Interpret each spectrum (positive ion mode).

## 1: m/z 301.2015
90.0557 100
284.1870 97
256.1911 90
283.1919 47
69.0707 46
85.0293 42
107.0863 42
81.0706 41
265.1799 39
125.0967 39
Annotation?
Tentative composition C16H29O5+. Elutes at 14.9 min.
Assigned peaks: 69.0707 C5H9+; 81.0706 C6H9+; 85.0293 C4H5O2+; 107.0863 C8H11+; 125.0967 C8H13O+; 283.1919 C16H27O4+ (H2O lost)

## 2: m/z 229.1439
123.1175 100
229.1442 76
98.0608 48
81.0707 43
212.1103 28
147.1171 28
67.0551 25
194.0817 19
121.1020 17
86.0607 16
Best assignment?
Likely formula C12H20O4 ([M+H]+, ion C12H21O4+). Elutes at 14.9 min.
Assigned peaks: 67.0551 C5H7+; 81.0707 C6H9+; 121.1020 C9H13+; 123.1175 C9H15+; 147.1171 C11H15+ (CH6O4 lost); 229.1442 C12H21O4+ precursor

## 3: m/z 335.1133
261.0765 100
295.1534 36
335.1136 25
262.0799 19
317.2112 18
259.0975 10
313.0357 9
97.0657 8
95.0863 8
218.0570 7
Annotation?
Likely formula C17H18O7 ([M+H]+, ion C17H19O7+). Elutes at 14.9 min.
Assigned peaks: 95.0863 C7H11+; 97.0657 C6H9O+; 259.0975 C15H15O4+ (C2H4O3 lost); 261.0765 C14H13O5+ (C3H6O2 lost); 335.1136 C17H19O7+ precursor

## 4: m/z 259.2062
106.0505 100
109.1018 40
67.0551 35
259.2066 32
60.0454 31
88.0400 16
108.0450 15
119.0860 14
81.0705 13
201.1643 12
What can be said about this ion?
Composition C18H27O+; not identified further. Much of the strong signal is not assigned to this ion. Elutes at 14.9 min.

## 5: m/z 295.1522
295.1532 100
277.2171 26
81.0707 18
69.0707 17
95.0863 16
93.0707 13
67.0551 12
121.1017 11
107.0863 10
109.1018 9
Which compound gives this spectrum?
Tentative composition C14H24NaO5+. Elutes at 14.9 min.
Assigned peaks: 67.0551 C5H7+; 69.0707 C5H9+; 81.0707 C6H9+; 93.0707 C7H9+; 95.0863 C7H11+; 107.0863 C8H11+; 109.1018 C8H13+; 121.1017 C9H13+; 295.1532 C14H24NaO5+ precursor

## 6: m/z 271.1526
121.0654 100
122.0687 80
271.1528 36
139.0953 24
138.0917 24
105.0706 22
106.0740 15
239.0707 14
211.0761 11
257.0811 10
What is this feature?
Likely formula C17H19NO2 ([M+H]+, ion C17H20NO2+). The selected precursor is its M+1 isotope peak. Elutes at 14.9 min.

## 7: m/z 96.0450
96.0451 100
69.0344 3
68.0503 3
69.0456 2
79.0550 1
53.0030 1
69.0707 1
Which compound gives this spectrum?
Tentative composition C5H6NO+. Elutes at 14.9 min.
Assigned peaks: 53.0030 C3HO+ (C2H5N lost); 68.0503 C4H6N+ (CO lost); 69.0344 C4H5O+ (HCN lost); 96.0451 C5H6NO+ precursor

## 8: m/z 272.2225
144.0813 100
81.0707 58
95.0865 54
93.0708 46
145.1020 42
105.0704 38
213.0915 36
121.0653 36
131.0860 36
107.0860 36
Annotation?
Likely formula C15H26O3 ([M+NH4]+, ion C15H30NO3+). Elutes at 14.9 min.
Assigned peaks: 81.0707 C6H9+; 93.0708 C7H9+; 95.0865 C7H11+; 105.0704 C8H9+; 107.0860 C8H11+; 121.0653 C8H9O+; 131.0860 C10H11+; 145.1020 C11H13+

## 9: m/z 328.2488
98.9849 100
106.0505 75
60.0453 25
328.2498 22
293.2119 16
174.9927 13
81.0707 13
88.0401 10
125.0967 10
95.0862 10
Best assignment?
Likely formula C18H33NO4 ([M+H]+, ion C18H34NO4+). Likely class: Carboxylic acids and derivatives. Elutes at 14.9 min.
Assigned peaks: 60.0453 C2H6NO+; 81.0707 C6H9+; 88.0401 C3H6NO2+; 95.0862 C7H11+; 106.0505 C3H8NO3+; 125.0967 C8H13O+; 293.2119 C18H29O3+ (H2O + NH3 lost); 328.2498 C18H34NO4+ precursor

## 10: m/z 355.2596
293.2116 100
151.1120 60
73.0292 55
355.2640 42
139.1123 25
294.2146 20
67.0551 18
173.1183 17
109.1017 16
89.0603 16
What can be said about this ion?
Tentative composition C19H35N2O4+. Elutes at 15.0 min.
Assigned peaks: 67.0551 C5H7+; 73.0292 C3H5O2+; 109.1017 C8H13+; 139.1123 C9H15O+; 151.1120 C10H15O+; 173.1183 C9H17O3+; 355.2640 C19H35N2O4+ precursor

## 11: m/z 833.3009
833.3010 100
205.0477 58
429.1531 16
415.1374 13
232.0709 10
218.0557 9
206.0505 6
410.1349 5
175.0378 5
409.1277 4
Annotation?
[M+Na]+ of C42H50O16; a weak lead is COc1cc(C(O)C(CO)Oc2c(OC)cc(C(O)C(CO)Oc3c(OC)cc(C4Oc5c(OC)cc(C=CCO)cc5C4CO)cc3OC)cc2OC)ccc1O or something close to it. Elutes at 15.0 min.
Candidates for C42H50O16 [M+Na]+, with the chance of each: COc1cc(C(O)C(CO)Oc2c(OC)cc(C(O)C(CO)Oc3c(OC)cc(C4Oc5c(OC)cc(C=CCO)cc5C4CO)cc3OC)cc2OC)ccc1O (31%); COc1cc(C(O)C(CO)Oc2c(OC)cc(C3OCC4C(c5cc(OC)c(OC(CO)C(O)c6ccc(O)c(OC)c6)c(OC)c5)OCC34)cc2OC)ccc1O (5%); Phyllostadimer A, COc1cc(C(O)C2COC(c3cc(OC)c(O)c(OC)c3)C(C3COC(C(O)c4ccc(O)c(OC)c4)COC3c3cc(OC)c(O)c(OC)c3)CO2)ccc1O (4%); COc1cc(C(O)C(CO)Oc2c(OC)cc(C3OCC4C(c5cc(OC)c(OC(CO)C(O)c6cccc(O)c6OC)c(OC)c5)OCC34)cc2OC)ccc1O (4%); something else (56%)
Assigned peaks: 175.0378 C8H8NaO3+; 205.0477 C9H10NaO4+; 218.0557 C10H11NaO4+•; 232.0709 C11H13NaO4+•; 409.1277 C21H22NaO7+; 415.1374 C20H24NaO8+; 429.1531 C21H26NaO8+; 833.3010 C42H50NaO16+ precursor

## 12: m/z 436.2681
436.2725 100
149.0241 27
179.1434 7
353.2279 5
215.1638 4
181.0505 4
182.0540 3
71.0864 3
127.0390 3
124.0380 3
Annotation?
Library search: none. No formula scored well. Fragments with one fitting formula: 71.0864 C5H11+. Elutes at 15.0 min.

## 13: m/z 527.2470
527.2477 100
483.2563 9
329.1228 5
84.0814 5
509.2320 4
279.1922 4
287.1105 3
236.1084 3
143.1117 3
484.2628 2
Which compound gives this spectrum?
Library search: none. No formula scored well. Fragments with one fitting formula: 84.0814 C5H10N+. Possible markers: 84.0814 (lysine or pipecolate immonium). Elutes at 15.0 min.

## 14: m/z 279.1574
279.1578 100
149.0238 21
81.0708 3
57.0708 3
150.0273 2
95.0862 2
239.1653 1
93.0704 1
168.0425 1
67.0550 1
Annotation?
Composition C14H24NaO4+; not identified further. A better scan would help confirm this. Elutes at 15.0 min.

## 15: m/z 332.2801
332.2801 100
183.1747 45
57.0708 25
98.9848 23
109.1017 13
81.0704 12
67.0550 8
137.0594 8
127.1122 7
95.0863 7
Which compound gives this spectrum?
Tentative composition C18H38NO4+. Elutes at 15.0 min.
Assigned peaks: 57.0708 C4H9+; 67.0550 C5H7+; 81.0704 C6H9+; 95.0863 C7H11+; 109.1017 C8H13+; 127.1122 C8H15O+; 183.1747 C12H23O+; 332.2801 C18H38NO4+ precursor

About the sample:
Source: Cyrtopodium glutiniferum
Acquired on: Q Exactive Plus
Preparation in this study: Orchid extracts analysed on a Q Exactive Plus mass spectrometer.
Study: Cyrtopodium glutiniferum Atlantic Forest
